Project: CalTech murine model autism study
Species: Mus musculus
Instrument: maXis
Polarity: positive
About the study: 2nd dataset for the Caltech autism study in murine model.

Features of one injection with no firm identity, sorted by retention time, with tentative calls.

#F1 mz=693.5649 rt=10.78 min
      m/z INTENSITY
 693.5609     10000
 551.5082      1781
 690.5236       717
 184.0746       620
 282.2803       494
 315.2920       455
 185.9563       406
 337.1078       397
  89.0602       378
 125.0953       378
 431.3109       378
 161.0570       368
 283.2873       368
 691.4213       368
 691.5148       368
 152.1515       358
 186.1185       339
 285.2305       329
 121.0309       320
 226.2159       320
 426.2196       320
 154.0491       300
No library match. Formula: undetermined. By mass alone: 154.0491 C7H8NO3+, 125.0953 C8H13O+.

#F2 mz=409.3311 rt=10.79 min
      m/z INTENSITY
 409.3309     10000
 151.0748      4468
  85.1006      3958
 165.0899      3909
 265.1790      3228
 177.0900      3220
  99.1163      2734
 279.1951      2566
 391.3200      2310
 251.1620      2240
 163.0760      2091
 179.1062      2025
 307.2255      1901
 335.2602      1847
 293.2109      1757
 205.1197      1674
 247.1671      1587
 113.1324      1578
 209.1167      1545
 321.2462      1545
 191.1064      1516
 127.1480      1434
Tentative composition C25H45O4+. A better scan would help confirm this.
Assigned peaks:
  409.3309 C25H45O4+ precursor
  391.3200 C25H43O3+
  307.2255 C19H31O3+
  293.2109 C18H29O3+
  279.1951 C17H27O3+
  265.1790 C16H25O3+
  209.1167 C12H17O3+
  191.1064 C12H15O2+
  179.1062 C11H15O2+
  177.0900 C11H13O2+
  165.0899 C10H13O2+
  151.0748 C9H11O2+
  127.1480 C9H19+
  113.1324 C8H17+
  99.1163 C7H15+
  85.1006 C6H13+

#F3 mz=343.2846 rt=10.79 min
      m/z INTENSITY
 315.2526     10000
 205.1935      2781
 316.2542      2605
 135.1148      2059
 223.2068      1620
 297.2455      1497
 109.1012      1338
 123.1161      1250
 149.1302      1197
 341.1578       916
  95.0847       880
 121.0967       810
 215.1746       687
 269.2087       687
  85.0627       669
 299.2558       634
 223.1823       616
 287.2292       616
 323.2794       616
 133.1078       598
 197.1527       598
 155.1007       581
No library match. Candidate ion formulas, none certain: C20H39O4+ (score 0.29, explains 31%). Precursor loses C2H4 to 315.2526. By mass alone: 123.1161 C9H15+, 121.0967 C4H13N2O2+, 109.1012 C8H13+, 95.0847 C7H11+.

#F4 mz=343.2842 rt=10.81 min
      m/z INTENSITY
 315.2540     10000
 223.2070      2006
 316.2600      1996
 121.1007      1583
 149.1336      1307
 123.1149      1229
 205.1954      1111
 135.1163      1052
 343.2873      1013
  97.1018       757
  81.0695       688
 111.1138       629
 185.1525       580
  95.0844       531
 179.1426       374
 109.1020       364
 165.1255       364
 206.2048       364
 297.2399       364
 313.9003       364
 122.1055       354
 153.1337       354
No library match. Formula: undetermined. By mass alone: 135.1163 C10H15+, 121.1007 C9H13+, 81.0695 C6H9+.

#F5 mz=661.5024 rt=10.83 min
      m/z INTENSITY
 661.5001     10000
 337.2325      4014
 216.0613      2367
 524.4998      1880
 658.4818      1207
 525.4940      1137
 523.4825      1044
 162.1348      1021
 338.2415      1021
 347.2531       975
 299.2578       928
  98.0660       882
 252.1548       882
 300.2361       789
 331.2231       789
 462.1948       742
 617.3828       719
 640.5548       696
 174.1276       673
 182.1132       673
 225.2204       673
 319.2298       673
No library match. Formula: undetermined. By mass alone: 174.1276 C12H16N+.

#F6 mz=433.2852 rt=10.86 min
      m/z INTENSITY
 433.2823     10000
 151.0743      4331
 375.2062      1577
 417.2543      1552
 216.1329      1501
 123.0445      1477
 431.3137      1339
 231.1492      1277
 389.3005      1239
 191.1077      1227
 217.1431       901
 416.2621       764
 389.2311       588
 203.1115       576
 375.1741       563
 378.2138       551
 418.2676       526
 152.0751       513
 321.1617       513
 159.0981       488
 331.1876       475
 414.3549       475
Tentative composition C28H37N2O2+. A better scan would help confirm this.

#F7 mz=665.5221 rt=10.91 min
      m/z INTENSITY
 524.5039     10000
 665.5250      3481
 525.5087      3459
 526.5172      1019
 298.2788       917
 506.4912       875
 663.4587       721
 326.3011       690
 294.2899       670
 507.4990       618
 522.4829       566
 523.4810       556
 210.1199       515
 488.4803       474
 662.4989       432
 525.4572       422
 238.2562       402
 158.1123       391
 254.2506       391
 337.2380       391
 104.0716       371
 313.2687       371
Tentative composition C35H74N2O7P+.

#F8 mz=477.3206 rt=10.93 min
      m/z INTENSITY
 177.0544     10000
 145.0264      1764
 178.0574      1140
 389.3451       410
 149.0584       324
The ion is C28H45O6+. A better scan would help confirm this.
Assigned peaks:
  177.0544 C10H9O3+

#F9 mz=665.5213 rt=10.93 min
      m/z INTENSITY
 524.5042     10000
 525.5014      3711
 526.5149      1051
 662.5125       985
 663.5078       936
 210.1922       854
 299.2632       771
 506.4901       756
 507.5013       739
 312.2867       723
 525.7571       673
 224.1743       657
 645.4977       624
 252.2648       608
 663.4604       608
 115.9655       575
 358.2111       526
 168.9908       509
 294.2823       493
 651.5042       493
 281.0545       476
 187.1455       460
Tentative composition C35H74N2O7P+.

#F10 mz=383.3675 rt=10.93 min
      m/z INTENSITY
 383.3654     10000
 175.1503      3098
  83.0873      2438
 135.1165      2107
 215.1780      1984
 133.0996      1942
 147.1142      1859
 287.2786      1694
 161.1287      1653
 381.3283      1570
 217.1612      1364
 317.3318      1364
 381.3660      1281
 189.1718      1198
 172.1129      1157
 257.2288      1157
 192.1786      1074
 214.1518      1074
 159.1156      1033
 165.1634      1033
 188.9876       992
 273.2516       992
The ion is C28H47+. A better scan would help confirm this. Some main peaks are unassigned, so the spectrum may be mixed.

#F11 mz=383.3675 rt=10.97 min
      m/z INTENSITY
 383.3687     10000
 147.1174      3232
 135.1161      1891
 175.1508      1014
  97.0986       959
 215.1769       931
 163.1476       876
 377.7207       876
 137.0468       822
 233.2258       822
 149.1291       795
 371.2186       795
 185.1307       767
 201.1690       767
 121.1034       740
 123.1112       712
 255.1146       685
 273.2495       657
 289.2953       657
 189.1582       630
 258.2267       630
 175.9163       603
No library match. Formula: undetermined. By mass alone: 163.1476 C12H19+, 135.1161 C10H15+.

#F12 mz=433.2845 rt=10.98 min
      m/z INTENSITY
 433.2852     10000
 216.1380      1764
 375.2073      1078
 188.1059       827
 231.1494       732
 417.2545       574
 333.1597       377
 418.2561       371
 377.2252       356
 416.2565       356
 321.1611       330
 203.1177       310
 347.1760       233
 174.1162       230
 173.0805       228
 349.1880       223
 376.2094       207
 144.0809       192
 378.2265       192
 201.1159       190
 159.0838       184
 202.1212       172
Tentative composition C28H37N2O2+. A better scan would help confirm this.

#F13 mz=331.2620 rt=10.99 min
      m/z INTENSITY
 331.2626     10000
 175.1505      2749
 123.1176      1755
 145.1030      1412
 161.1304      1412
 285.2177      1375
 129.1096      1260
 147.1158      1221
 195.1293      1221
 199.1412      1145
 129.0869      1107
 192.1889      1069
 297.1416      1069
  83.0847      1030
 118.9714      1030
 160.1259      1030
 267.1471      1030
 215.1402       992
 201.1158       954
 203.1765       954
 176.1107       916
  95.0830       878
The ion is C22H35O2+. A better scan would help confirm this.

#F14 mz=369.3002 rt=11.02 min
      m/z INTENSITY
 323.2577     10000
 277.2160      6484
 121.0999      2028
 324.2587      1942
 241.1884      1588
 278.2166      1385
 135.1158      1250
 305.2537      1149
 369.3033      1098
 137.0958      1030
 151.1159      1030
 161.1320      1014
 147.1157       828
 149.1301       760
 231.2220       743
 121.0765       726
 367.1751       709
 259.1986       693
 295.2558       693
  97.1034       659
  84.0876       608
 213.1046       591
Tentative composition C22H41O4+. A better scan would help confirm this.
Assigned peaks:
  323.2577 C20H35O3+
  161.1320 C12H17+
  147.1157 C11H15+
  137.0958 C9H13O+
  135.1158 C10H15+
  121.0999 C9H13+
Possible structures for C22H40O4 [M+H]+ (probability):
  diethyl 2-pentadecylidenepropanedioate, CCCCCCCCCCCCCCC=C(C(=O)OCC)C(=O)OCC 0.15
  diethyl (Z)-octadec-9-enedioate, CCOC(=O)CCCCCCCC=CCCCCCCCC(=O)OCC 0.09
  diethyl 2-pentadecan-2-ylidenepropanedioate, CCCCCCCCCCCCCC(C)=C(C(=O)OCC)C(=O)OCC 0.03
  not listed 0.73

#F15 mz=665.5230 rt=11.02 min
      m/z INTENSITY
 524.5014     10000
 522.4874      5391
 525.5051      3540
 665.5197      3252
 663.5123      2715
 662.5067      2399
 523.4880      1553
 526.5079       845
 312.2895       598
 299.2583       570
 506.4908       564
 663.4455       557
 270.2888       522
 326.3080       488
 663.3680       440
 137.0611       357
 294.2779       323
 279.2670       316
Tentatively the lipid PE-Cer 33:0;O3 (C35H73N2O7P, [M+H]+).
Assigned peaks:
  665.5197 C35H74N2O7P+ precursor
  524.5014 C33H66NO3+
  522.4874 C33H64NO3+
  506.4908 C33H64NO2+
  312.2895 C19H38NO2+

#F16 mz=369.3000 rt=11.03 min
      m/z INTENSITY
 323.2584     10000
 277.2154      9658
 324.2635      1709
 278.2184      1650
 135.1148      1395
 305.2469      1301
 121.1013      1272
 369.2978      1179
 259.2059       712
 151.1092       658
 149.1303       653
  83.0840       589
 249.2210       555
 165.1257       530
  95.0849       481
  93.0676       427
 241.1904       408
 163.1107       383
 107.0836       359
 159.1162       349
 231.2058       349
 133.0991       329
Tentative composition C22H41O4+.

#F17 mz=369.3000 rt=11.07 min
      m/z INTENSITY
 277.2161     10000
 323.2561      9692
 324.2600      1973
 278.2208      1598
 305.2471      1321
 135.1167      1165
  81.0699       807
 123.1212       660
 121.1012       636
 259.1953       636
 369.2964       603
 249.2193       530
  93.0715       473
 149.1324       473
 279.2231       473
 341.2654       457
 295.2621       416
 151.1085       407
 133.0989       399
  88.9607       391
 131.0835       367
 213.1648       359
Ion C22H41O4+, likely [M+H]+ of C22H40O4; structure open. Some main peaks are unassigned, so the spectrum may be mixed.

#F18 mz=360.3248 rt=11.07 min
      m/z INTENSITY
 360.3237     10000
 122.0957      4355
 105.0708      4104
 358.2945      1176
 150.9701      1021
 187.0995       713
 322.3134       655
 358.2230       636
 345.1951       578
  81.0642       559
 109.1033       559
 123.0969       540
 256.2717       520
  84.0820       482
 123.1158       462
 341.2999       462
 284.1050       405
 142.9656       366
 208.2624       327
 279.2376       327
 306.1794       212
Tentative composition C24H42NO+.

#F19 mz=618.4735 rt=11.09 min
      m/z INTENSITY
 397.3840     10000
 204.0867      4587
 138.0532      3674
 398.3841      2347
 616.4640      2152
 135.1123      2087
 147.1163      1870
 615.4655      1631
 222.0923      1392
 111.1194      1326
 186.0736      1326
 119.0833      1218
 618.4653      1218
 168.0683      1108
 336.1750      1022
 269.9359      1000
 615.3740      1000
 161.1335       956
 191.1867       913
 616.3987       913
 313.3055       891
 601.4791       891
Tentative composition C37H64NO6+. A better scan would help confirm this.

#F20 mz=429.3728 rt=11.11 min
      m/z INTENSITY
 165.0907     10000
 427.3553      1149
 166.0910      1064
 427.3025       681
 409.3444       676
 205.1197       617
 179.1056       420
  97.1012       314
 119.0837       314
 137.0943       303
Tentative composition C29H49O2+.
Assigned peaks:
  179.1056 C11H15O2+
  165.0907 C10H13O2+

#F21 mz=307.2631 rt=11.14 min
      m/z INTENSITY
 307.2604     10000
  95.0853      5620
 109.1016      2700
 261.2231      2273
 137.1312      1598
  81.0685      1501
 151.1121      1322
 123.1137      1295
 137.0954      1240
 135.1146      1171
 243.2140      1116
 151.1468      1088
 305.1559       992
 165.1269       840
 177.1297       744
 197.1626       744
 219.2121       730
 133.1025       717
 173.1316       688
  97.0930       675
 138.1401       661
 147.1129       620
Tentatively the lipid FA 18:3 ethyl ester (C20H34O2, [M+H]+).
Assigned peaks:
  307.2604 C20H35O2+ precursor
  165.1269 C11H17O+
  151.1468 C11H19+
  151.1121 C10H15O+
  137.1312 C10H17+
  137.0954 C9H13O+
  109.1016 C8H13+
  95.0853 C7H11+

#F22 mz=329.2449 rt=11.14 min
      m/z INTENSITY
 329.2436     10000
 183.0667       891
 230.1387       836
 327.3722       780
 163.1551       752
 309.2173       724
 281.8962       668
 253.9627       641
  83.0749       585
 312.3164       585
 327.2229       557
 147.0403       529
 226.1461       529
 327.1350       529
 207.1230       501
The ion is C20H34NaO2+. Another ion of the same compound would help confirm this.
